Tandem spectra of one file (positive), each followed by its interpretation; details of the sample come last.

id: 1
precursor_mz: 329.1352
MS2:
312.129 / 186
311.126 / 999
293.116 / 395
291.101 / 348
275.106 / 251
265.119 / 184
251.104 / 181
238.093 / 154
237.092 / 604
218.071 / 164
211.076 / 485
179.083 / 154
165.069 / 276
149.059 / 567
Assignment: Best ion formula, uncertain: C19H21O5+. Confidence 0.57. Observed at 3.0 min.
Peak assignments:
311.126 C19H19O4+ (loss of H2O)
293.116 C19H17O3+ (loss of 2 H2O)
275.106 C19H15O2+ (loss of 3 H2O)
265.119 C18H17O2+ (loss of CH2O2 + H2O)
251.104 C17H15O2+ (loss of C2H6O3)
237.092 C16H13O2+ (loss of C3H8O3)
211.076 C14H11O2+
179.083 C14H11+
165.069 C13H9+
149.059 C9H9O2+

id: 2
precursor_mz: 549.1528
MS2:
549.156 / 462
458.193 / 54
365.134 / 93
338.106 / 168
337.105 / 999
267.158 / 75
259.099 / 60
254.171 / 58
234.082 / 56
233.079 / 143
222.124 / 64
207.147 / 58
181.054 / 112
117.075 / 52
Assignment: Best ion formula, uncertain: C24H30NaO13+. Another ion of the same compound would help confirm this. Confidence 0.59. Observed at 3.1 min.
Peak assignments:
549.156 C24H30NaO13+ (precursor)
259.099 C8H19O9+

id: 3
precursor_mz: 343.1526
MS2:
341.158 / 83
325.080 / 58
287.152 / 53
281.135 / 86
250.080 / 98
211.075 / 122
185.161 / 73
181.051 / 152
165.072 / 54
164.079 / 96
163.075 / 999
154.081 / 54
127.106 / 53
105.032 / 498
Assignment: Likely Di(propylene glycol) dibenzoate, CC(COCC(C)OC(=O)c1ccccc1)OC(=O)c1ccccc1 or a close isomer (C20H22O5, [M+H]+). Likely class: Benzene and substituted derivatives. Confidence 0.75. Observed at 2.5 min.
Candidates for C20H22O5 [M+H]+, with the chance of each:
Di(propylene glycol) dibenzoate, CC(COCC(C)OC(=O)c1ccccc1)OC(=O)c1ccccc1 0.43
3-(3-benzoyloxypropoxy)propyl benzoate, O=C(OCCCOCCCOC(=O)c1ccccc1)c1ccccc1 0.08
2-(2-benzoyloxypropoxy)propyl benzoate, CC(COC(=O)c1ccccc1)OCC(C)OC(=O)c1ccccc1 0.08
not listed 0.41
Peak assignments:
211.075 C14H11O2+
181.051 C9H9O4+
163.075 C10H11O2+
105.032 C7H5O+

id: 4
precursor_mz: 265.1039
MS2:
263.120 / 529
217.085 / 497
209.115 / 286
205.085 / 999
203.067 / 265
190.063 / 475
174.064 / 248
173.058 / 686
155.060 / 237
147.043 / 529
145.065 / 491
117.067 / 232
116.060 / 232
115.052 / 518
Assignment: Best ion formula, uncertain: C14H17O5+. A better scan would help confirm this. Confidence 0.73. Observed at 3.0 min.
Peak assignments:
217.085 C13H13O3+ (loss of CH4O2)
209.115 C12H17O3+ (loss of C2O2)
205.085 C12H13O3+ (loss of C2H4O2)
203.067 C12H11O3+ (loss of C2H6O2)
173.058 C11H9O2+ (loss of C3H8O3)
147.043 C9H7O2+
145.065 C10H9O+
115.052 C9H7+

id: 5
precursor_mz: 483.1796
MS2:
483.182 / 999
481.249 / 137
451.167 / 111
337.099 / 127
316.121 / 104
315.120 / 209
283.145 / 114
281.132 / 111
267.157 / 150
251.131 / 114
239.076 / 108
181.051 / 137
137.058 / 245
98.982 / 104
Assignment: Likely CC(CCc1ccc(O)cc1)OC1OC(COC2OCC(O)(CO)C2O)C(O)C(O)C1O or a close isomer (C21H32O11, [M+Na]+). Another ion of the same compound would help confirm this. Confidence 0.72. Observed at 2.5 min.
Peak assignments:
483.182 C21H32NaO11+ (precursor)
281.132 C13H22NaO5+
239.076 C8H15O8+

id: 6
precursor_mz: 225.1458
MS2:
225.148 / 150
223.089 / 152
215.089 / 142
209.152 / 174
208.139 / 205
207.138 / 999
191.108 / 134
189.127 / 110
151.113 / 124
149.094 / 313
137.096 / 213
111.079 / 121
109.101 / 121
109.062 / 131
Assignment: Best ion formula, uncertain: C13H21O3+. A better scan would help confirm this. Confidence 0.70. Observed at 3.0 min.
Peak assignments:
225.148 C13H21O3+ (precursor)
207.138 C13H19O2+ (loss of H2O)
189.127 C13H17O+ (loss of 2 H2O)
149.094 C10H13O+ (loss of C3H8O2)
137.096 C9H13O+ (loss of C4H8O2)
111.079 C7H11O+
109.101 C8H13+
109.062 C7H9O+

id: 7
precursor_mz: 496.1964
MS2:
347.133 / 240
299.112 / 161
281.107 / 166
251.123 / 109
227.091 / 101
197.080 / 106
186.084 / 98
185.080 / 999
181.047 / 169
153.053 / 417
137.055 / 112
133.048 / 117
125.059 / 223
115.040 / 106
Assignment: C20H34NO13+; most likely C20H30O13 as [M+NH4]+. No structure assigned. A better scan would help confirm this. Confidence 0.86. Observed at 2.2 min.
Peak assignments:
347.133 C15H23O9+
299.112 C14H19O7+
227.091 C11H15O5+
197.080 C10H13O4+
185.080 C9H13O4+
181.047 C9H9O4+
153.053 C8H9O3+
133.048 C5H9O4+
125.059 C7H9O2+
115.040 C5H7O3+

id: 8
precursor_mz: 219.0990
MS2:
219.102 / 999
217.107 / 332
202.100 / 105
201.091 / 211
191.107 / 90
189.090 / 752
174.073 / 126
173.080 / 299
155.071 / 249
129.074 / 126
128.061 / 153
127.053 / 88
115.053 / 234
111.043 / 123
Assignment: Best ion formula, uncertain: C13H15O3+. A better scan would help confirm this. Confidence 0.84. Observed at 2.7 min.
Peak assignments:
219.102 C13H15O3+ (precursor)
201.091 C13H13O2+ (loss of H2O)
191.107 C12H15O2+ (loss of CO)
189.090 C12H13O2+ (loss of CH2O)
155.071 C8H11O3+ (loss of C5H4)
127.053 C10H7+ (loss of C3H8O3)
115.053 C9H7+
111.043 C6H7O2+

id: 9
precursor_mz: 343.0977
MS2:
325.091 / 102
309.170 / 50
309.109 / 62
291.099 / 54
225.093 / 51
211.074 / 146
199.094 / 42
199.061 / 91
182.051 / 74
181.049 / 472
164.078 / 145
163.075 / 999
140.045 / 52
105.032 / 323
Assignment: Best ion formula, uncertain: C22H15O4+. May be an in-source fragment. Observed at 2.6 min.

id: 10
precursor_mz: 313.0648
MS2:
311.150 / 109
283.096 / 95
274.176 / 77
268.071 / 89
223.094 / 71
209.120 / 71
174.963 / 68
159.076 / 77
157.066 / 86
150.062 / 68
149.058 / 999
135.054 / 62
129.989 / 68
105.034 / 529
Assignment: Best ion formula, uncertain: C15H14NaO6+. Another ion of the same compound would help confirm this. Confidence 0.84. Observed at 2.0 min.
Peak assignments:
105.034 C7H5O+

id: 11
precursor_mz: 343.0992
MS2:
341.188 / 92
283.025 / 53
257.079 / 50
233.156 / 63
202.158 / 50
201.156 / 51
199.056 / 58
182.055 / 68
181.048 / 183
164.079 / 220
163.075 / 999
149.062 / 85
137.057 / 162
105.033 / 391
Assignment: C15H19O9+; most likely C15H20O10 as [M+H-H2O]+. No structure assigned. A better scan would help confirm this. Confidence 0.83. Observed at 3.2 min.
Candidates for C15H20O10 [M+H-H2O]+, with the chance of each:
COc1cc(C(=O)OCC2OC(O)C(O)C(O)C2O)cc(OC)c1O 0.38
Benzoic acid + 1O, 2MeO, O-Hex, COc1cc(C(=O)OC2OC(CO)C(O)C(O)C2O)cc(OC)c1O 0.07
COc1cc(C(=O)OC2C(O)OC(CO)C(O)C2O)cc(OC)c1O 0.03
COc1cc(C(=O)OCC(O)C(O)C(O)C(O)C=O)cc(OC)c1O (in silico) 0.03
not listed 0.49
Peak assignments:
181.048 C9H9O4+
163.075 C10H11O2+
105.033 C7H5O+

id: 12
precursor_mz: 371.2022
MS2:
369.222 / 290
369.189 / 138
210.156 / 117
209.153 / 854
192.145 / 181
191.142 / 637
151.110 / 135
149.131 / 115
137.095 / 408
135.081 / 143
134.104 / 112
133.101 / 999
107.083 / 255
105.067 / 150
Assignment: Best ion formula, uncertain: C19H31O7+. A better scan would help confirm this. Confidence 0.72. Observed at 2.9 min.
Peak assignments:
209.153 C13H21O2+
191.142 C13H19O+
151.110 C10H15O+
149.131 C11H17+
137.095 C9H13O+
135.081 C9H11O+
133.101 C10H13+
107.083 C8H11+

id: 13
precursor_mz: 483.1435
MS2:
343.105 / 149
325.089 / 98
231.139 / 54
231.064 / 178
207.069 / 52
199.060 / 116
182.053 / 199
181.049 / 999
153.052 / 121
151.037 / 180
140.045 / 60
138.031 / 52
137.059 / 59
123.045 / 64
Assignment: [M+H]+ of C22H26O12; a weak lead is 4-Hydroxy-2-methoxyphenol 1-O-(6-O-syringoyl)glucoside, COc1cc(O)ccc1OC1OC(COC(=O)c2cc(OC)c(O)c(OC)c2)C(O)C(O)C1O or something close to it. Likely class: Tannins. Confidence 0.51. Observed at 2.8 min.
Candidates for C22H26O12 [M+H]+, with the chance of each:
4-Hydroxy-2-methoxyphenol 1-O-(6-O-syringoyl)glucoside, COc1cc(O)ccc1OC1OC(COC(=O)c2cc(OC)c(O)c(OC)c2)C(O)C(O)C1O 0.20
COc1cc(OC2OC(COC(=O)c3cc(OC)c(O)c(OC)c3)C(O)C(O)C2O)ccc1O 0.18
not listed 0.62
Peak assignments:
325.089 C15H17O8+
231.139 C15H19O2+
231.064 C13H11O4+
199.060 C9H11O5+
181.049 C9H9O4+
153.052 C8H9O3+
151.037 C8H7O3+
137.059 C8H9O2+
123.045 C7H7O2+

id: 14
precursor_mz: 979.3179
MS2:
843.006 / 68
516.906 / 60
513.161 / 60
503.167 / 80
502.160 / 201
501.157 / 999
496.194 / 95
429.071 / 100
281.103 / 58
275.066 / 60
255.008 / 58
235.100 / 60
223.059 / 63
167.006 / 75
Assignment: Best ion formula, uncertain: C40H60NaO26+. A better scan would help confirm this. Confidence 0.90. Observed at 2.3 min.
Peak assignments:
281.103 C14H17O6+

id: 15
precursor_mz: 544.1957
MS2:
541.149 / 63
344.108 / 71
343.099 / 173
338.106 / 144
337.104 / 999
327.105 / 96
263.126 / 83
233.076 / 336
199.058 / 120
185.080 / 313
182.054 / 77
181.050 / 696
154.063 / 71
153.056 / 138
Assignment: Best ion formula, uncertain: C24H34NO13+. A better scan would help confirm this. Observed at 3.2 min.

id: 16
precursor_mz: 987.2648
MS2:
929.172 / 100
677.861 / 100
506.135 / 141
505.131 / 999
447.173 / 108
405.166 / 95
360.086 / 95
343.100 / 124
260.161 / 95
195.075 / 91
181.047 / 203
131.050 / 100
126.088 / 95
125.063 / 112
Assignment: Best ion formula, uncertain: C44H52NaO24+. Another ion of the same compound would help confirm this. Confidence 0.53. Observed at 2.8 min.
Peak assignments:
195.075 C12H12NaO+
131.050 C9H7O+

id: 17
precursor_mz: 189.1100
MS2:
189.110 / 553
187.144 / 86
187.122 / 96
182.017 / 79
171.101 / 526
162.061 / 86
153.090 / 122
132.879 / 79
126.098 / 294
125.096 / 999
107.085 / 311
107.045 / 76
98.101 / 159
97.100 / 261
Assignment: Tentatively Azelaic acid, O=C(O)CCCCCCCC(=O)O (C9H16O4, [M+H]+). Likely class: Fatty Acyls. Confidence 0.65. Observed at 3.0 min.
Candidates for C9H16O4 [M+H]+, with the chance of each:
Azelaic acid, O=C(O)CCCCCCCC(=O)O 0.65
not listed 0.35
Peak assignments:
189.110 C9H17O4+ (precursor)
171.101 C9H15O3+ (loss of H2O)
153.090 C9H13O2+ (loss of 2 H2O)
125.096 C8H13O+ (loss of CH2O2 + H2O)
107.085 C8H11+ (loss of CH6O4)
97.100 C7H13+ (loss of C2H4O4)

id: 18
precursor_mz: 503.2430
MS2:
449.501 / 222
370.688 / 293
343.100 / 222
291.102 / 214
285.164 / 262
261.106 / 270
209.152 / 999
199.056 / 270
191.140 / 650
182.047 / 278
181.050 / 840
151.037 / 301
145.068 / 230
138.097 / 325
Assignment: Best ion formula, uncertain: C24H39O11+. A better scan would help confirm this. Observed at 2.7 min.

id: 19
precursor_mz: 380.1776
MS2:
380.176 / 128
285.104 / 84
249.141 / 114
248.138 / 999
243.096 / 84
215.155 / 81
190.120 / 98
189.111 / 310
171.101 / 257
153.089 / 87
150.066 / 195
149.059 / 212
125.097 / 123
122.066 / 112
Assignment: Best ion formula, uncertain: C18H26N3O6+. A better scan would help confirm this. Confidence 0.75. Observed at 3.0 min.
Candidates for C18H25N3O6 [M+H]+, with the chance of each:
CCCCCC(=O)Cc1cnc2ccn(C3OC(CO)C(O)C3O)c(=O)n12 0.29
not listed 0.71
Peak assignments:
380.176 C18H26N3O6+ (precursor)
285.104 C12H17N2O6+ (loss of C6H9N)
248.138 C13H18N3O2+
243.096 C10H15N2O5+
215.155 C14H19N2+
189.111 C9H17O4+
171.101 C9H15O3+
149.059 C9H9O2+
125.097 C8H13O+

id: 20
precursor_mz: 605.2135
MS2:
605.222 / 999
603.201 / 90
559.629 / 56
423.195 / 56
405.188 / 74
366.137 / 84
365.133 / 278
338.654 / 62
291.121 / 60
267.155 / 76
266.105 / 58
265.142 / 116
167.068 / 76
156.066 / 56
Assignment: [M+Na]+ of C28H38O13; a weak lead is Lyoniresinol 9'-glucoside, COc1cc(C2c3c(cc(OC)c(O)c3OC)CC(CO)C2COC2OC(CO)C(O)C(O)C2O)cc(OC)c1O or something close to it. A better scan would help confirm this. Confidence 0.57. Observed at 2.6 min.
Candidates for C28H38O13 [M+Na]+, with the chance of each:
Lyoniresinol 9'-glucoside, COc1cc(C2c3c(cc(OC)c(O)c3OC)CC(CO)C2COC2OC(CO)C(O)C(O)C2O)cc(OC)c1O 0.33
not listed 0.67
Peak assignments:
605.222 C28H38NaO13+ (precursor)
365.133 C20H22NaO5+

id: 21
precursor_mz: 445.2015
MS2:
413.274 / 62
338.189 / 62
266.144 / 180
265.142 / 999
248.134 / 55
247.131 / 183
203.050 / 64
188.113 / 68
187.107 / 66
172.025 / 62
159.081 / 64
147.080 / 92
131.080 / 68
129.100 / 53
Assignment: [M+H]+ of C21H32O10; a weak lead is dihydrophaseic acid 4-O-glucoside, CC(C=CC1(O)C2(C)COC1(C)CC(OC1OC(CO)C(O)C(O)C1O)C2)=CC(=O)O or something close to it. A better scan would help confirm this. Confidence 0.52. Observed at 2.4 min.
Candidates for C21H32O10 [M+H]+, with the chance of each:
dihydrophaseic acid 4-O-glucoside, CC(C=CC1(O)C2(C)COC1(C)CC(OC1OC(CO)C(O)C(O)C1O)C2)=CC(=O)O 0.35
not listed 0.65
Peak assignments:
265.142 C15H21O4+
247.131 C15H19O3+
159.081 C11H11O+
147.080 C10H11O+

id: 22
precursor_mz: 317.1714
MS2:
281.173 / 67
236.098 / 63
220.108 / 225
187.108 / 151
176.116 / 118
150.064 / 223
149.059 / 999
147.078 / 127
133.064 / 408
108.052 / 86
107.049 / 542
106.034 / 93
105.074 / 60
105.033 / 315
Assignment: Best ion formula, uncertain: C19H25O4+. A better scan would help confirm this. Confidence 0.83. Observed at 3.1 min.
Peak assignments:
149.059 C9H9O2+
147.078 C10H11O+
133.064 C9H9O+
107.049 C7H7O+
105.033 C7H5O+

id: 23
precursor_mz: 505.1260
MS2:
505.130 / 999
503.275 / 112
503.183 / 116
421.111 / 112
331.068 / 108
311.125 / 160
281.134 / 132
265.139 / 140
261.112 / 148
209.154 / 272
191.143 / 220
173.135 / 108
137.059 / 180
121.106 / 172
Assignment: Best ion formula, uncertain: C22H26NaO12+. Another ion of the same compound would help confirm this. Confidence 0.50. Observed at 2.8 min.
Peak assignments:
505.130 C22H26NaO12+ (precursor)
261.112 C15H17O4+
209.154 C13H21O2+
191.143 C13H19O+
137.059 C8H9O2+

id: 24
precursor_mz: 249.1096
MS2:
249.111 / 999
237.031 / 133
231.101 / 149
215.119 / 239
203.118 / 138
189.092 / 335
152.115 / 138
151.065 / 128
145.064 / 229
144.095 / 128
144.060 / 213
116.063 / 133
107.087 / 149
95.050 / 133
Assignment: [M+Na]+ of C12H18O4; a weak lead is 12-hydroxyjasmonic acid, O=C(O)CC1CCC(=O)C1CC=CCCO or something close to it. Observed at 2.3 min.

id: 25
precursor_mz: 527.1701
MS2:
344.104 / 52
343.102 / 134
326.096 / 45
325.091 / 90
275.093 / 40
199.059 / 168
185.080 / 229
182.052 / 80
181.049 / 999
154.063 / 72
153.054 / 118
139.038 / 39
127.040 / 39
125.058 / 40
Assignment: [M+H]+ of C24H30O13; a weak lead is COc1cc(C(=O)OCC2OC(Oc3cc(OC)c(OC)c(OC)c3)C(O)C(O)C2O)cc(OC)c1O or something close to it. Likely class: Tannins. Confidence 0.52. Observed at 3.2 min.
Candidates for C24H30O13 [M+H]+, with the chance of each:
COc1cc(C(=O)OCC2OC(Oc3cc(OC)c(OC)c(OC)c3)C(O)C(O)C2O)cc(OC)c1O 0.12
COc1cc(OC)c(OC2OC(COC(=O)c3cc(OC)c(O)c(OC)c3)C(O)C(O)C2O)c(OC)c1 (in silico) 0.04
not listed 0.84
Peak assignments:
343.102 C15H19O9+
325.091 C15H17O8+
199.059 C9H11O5+
185.080 C9H13O4+
181.049 C9H9O4+
153.054 C8H9O3+
125.058 C7H9O2+

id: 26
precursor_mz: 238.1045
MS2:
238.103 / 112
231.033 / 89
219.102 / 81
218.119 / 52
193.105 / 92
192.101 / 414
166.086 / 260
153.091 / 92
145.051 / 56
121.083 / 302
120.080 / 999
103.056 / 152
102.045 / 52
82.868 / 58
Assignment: C12H16NO4+; most likely C12H15NO4 as [M+H]+. No structure assigned. A better scan would help confirm this. Confidence 0.71. Observed at 2.7 min.
Candidates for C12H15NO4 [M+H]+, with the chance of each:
N-lactoyl-phenylalanine, CC(O)C(=O)NC(Cc1ccccc1)C(=O)O 0.15
3-hydroxypropionyl phenylalanine, O=C(CCO)NC(Cc1ccccc1)C(=O)O 0.03
2-[(2-methoxyacetyl)amino]-3-phenylpropanoic acid, COCC(=O)NC(Cc1ccccc1)C(=O)O 0.03
not listed 0.79
Peak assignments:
238.103 C12H16NO4+ (precursor)
192.101 C11H14NO2+ (loss of CH2O2)
166.086 C9H12NO2+ (loss of C3H4O2)
153.091 C9H13O2+ (loss of C3H3NO2)
120.080 C8H10N+
103.056 C8H7+

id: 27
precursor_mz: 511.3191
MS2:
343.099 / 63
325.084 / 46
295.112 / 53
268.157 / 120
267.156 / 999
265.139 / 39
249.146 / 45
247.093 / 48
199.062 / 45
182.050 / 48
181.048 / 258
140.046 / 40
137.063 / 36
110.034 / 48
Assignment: Best ion formula, uncertain: C26H48NaO8+. A better scan would help confirm this. Confidence 0.85. Observed at 2.9 min.
Peak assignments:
295.112 C13H20NaO6+

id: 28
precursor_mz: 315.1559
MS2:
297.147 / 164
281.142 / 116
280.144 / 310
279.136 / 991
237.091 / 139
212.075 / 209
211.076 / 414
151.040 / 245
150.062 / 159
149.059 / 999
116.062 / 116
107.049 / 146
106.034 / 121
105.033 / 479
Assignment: Probably not a sample metabolite as such: calcium adduct ion, CaC13H27N2O4+. Confidence 0.55. Observed at 2.7 min.

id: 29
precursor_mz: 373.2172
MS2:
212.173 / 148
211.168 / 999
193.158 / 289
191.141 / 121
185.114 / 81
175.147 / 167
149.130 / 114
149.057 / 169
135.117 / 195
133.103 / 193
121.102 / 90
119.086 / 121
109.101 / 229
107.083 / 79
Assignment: C19H33O7+; most likely C19H32O7 as [M+H]+. No structure assigned. Confidence 0.73. Observed at 3.0 min.
Peak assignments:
211.168 C13H23O2+
193.158 C13H21O+
191.141 C13H19O+
175.147 C13H19+
149.130 C11H17+
149.057 C9H9O2+
135.117 C10H15+
121.102 C9H13+
119.086 C9H11+
109.101 C8H13+
107.083 C8H11+

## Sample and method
Sample origin: Homo sapiens
Mass spectrometer: maXis
Preparation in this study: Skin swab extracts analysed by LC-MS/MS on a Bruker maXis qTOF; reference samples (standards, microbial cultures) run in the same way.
Material: skin swab
Title: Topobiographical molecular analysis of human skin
